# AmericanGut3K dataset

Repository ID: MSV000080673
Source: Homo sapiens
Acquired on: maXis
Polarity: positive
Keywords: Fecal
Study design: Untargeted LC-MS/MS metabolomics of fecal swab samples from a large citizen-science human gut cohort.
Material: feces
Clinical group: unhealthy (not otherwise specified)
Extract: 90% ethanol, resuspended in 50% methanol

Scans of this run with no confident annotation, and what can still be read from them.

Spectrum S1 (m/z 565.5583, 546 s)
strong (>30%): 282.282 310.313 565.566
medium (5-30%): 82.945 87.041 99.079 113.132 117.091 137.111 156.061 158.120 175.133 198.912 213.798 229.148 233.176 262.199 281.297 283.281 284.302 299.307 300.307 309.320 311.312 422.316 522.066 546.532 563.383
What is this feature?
Small ions: 117.091 C6H13O2+, 113.132 C8H17+.

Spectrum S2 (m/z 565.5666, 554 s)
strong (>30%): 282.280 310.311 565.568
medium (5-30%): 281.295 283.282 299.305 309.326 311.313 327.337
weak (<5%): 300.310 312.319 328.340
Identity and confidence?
Ion formula C36H73N2O2+; adduct and structure open.

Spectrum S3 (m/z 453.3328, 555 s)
strong (>30%): 187.036 [C4H12O6P+] 453.333 [C23H50O6P+ precursor]
medium (5-30%): 117.090 [C6H13O2+] 177.163 [C13H21+] 190.900 205.056 228.059 233.144 241.161 248.993 397.258
weak (<5%): 98.985 188.039 267.158 284.813 285.814 287.116 435.339 439.144 451.290
Annotation?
Tentative composition C23H50O6P+. This scan alone may not settle the call.
Candidates for C23H49O6P [M+H]+, with the chance of each: 2,3-dihydroxypropyl icosyl hydrogen phosphate, CCCCCCCCCCCCCCCCCCCCOP(=O)(O)OCC(O)CO, p=32%; CCC(CC)(CCCCO)CCCCOCCCCC(CC)(CC)COP(=O)(O)O, p=3%; not listed, p=65%

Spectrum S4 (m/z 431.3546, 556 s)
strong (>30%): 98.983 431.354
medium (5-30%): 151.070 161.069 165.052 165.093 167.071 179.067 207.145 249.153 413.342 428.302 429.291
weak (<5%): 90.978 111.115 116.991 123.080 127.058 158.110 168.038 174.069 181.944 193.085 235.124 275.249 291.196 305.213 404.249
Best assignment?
Precursor loses H2O to 413.342. Small ions: 123.080 C8H11O+.

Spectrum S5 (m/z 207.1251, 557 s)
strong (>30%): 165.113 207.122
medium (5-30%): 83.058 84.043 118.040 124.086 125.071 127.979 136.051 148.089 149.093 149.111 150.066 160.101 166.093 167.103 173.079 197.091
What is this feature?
Small ions: 165.113 C8H13N4+, 125.071 C6H9N2O+, 118.040 C6H4N3+.

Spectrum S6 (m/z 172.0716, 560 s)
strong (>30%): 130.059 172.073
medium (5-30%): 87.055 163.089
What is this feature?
Tentative composition C6H10N3O3+. Much of the strong signal is not assigned to this ion.

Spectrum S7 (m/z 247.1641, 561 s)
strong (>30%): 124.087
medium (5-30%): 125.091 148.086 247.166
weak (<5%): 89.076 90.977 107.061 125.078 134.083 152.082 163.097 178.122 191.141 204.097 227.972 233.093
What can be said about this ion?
Tentative composition C11H23N2O4+. Class: Carboxylic acids and derivatives. This scan alone may not settle the call.

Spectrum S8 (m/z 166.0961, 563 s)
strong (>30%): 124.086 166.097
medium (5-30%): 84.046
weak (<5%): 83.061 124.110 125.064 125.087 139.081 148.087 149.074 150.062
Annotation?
Precursor loses C2H2O to 124.086. Small ions: 124.086 C6H10N3+.

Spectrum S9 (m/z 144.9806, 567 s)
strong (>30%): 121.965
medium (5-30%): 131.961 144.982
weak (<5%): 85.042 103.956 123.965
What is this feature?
Reads as inorganic or metal-containing ion.

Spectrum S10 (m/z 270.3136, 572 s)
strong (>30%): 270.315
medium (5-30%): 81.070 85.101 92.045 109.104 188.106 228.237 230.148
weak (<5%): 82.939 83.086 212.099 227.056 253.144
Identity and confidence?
No confident match or formula.

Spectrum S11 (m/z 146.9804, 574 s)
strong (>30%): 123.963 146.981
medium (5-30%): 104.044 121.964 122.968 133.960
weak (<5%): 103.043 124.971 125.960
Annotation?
Reads as inorganic or metal-containing ion.

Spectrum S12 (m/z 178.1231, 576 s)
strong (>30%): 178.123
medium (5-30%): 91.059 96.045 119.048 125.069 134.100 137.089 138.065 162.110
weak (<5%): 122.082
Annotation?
Ion formula C11H16NO+; adduct and structure open. This scan alone may not settle the call.

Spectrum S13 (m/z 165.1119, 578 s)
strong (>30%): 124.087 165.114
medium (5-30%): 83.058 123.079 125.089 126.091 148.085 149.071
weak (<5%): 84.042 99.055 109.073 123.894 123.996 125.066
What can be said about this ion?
Precursor loses NH3 to 148.085. Small ions: 124.087 C6H10N3+.

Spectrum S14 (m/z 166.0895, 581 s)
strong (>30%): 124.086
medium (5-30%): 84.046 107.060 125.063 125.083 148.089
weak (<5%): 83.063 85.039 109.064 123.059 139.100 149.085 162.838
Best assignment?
Unknown.

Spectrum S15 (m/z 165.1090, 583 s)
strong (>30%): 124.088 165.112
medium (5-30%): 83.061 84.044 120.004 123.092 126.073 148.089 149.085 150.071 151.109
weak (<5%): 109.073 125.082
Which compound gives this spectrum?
Not annotated.

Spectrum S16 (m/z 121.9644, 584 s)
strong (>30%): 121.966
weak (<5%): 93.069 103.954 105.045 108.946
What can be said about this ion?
Reads as inorganic or metal-containing ion. This scan alone may not settle the call.

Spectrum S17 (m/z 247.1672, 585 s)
strong (>30%): 124.086 [C6H10N3+]
medium (5-30%): 206.131 247.168 [C12H19N6+ precursor]
weak (<5%): 97.101 107.965 119.943 148.089 165.114 179.144 207.145 214.097
Best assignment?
Tentative composition C12H19N6+. This scan alone may not settle the call.

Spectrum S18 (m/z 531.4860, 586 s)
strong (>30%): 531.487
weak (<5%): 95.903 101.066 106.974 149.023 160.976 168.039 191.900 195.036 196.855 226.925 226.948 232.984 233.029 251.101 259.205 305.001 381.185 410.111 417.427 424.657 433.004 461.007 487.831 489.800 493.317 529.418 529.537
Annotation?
Ion formula C32H64N2NaO2+; adduct and structure open. This ion alone may not settle the call.

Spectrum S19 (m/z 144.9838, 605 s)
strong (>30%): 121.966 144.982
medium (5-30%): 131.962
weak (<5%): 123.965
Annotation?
Tentative composition C5H2N2NaS+. This scan alone may not settle the call. Much of the strong signal is not assigned to this ion.
